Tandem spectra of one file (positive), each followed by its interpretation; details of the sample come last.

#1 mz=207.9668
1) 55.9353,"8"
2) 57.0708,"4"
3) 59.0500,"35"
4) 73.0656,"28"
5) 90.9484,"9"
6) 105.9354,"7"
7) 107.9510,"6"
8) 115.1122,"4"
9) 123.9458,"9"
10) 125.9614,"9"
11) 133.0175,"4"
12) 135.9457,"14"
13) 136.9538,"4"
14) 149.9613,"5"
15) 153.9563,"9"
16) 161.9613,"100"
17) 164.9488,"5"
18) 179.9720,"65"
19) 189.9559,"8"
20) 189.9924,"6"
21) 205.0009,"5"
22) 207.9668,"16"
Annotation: Reads as inorganic or metal-containing ion. Estimated probability 0.80. It comes off at 293 s.

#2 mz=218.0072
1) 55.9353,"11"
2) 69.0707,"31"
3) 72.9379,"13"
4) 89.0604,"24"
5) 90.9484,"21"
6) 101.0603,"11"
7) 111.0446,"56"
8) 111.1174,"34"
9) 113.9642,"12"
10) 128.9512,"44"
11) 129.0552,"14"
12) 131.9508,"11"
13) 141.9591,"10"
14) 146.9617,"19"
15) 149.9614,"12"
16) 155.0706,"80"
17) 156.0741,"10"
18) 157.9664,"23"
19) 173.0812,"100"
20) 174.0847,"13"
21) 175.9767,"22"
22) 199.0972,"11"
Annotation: Formula: undetermined. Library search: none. It comes off at 295 s.

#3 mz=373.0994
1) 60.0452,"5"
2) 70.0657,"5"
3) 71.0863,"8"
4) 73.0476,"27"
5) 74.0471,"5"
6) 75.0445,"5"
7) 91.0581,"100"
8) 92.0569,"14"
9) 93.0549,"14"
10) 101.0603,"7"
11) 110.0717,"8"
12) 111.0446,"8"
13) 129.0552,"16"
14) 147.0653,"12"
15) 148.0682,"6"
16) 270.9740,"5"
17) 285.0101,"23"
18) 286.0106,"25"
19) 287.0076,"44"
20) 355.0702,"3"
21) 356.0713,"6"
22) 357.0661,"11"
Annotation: By mass alone: 129.0552 C6H9O3+, 111.0446 C6H7O2+, 110.0717 C5H8N3+, 101.0603 C5H9O2+, 93.0549 C3H9O3+, 75.0445 C3H7O2+, 71.0863 C5H11+, 70.0657 C4H8N+, 60.0452 C2H6NO+. Formula: undetermined. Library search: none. It comes off at 292 s.

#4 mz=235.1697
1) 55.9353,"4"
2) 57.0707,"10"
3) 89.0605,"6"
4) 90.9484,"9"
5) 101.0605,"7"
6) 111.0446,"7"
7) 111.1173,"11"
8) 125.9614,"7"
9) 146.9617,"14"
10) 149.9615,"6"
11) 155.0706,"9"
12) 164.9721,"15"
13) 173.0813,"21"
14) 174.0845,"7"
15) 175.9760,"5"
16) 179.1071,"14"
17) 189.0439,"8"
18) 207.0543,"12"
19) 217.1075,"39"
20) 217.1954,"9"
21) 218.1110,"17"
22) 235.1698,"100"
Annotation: Likely formula C15H22O2 ([M+H]+, ion C15H23O2+). It comes off at 296 s.

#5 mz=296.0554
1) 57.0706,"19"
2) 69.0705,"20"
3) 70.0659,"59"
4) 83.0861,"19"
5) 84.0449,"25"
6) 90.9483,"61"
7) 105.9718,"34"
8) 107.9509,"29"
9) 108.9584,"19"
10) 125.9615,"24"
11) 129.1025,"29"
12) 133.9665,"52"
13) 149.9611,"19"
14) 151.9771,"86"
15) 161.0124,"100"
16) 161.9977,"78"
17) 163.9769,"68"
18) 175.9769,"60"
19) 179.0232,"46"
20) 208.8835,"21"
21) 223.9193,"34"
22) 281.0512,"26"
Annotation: Probably not a sample metabolite as such: iron adduct ion, FeC8H17N4O3Na+. Estimated probability 0.67. It comes off at 295 s.

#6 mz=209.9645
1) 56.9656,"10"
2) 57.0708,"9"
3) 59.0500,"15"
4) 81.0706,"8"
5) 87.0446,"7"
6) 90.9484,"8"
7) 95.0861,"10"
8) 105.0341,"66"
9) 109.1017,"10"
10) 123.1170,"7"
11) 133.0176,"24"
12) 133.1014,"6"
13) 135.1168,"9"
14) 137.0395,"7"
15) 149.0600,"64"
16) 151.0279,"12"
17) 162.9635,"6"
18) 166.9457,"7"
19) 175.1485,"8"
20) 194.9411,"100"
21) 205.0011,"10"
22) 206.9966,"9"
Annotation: Formula: undetermined. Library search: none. It comes off at 294 s.

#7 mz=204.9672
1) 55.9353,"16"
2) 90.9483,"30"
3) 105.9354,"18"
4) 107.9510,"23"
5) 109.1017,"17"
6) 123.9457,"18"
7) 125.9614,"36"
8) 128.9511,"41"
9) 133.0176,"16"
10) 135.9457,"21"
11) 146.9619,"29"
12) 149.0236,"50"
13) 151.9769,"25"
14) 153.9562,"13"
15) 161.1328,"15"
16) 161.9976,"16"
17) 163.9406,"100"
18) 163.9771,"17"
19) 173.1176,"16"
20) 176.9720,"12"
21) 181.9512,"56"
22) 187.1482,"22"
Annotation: Reads as inorganic or metal-containing ion. Estimated probability 0.65. It comes off at 294 s.

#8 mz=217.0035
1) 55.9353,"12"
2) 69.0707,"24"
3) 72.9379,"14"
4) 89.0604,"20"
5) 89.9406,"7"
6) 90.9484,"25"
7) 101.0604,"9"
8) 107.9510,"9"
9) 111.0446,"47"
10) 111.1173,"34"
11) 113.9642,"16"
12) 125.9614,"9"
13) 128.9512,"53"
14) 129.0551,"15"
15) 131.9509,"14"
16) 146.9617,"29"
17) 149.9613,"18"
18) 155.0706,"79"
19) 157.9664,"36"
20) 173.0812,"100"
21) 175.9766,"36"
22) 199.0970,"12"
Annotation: Reads as inorganic or metal-containing ion. Estimated probability 0.80. It comes off at 296 s.

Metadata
Source given for the study: environmental samples
This injection: method: amino acid targeted analysis; material: fracking fluid
Project: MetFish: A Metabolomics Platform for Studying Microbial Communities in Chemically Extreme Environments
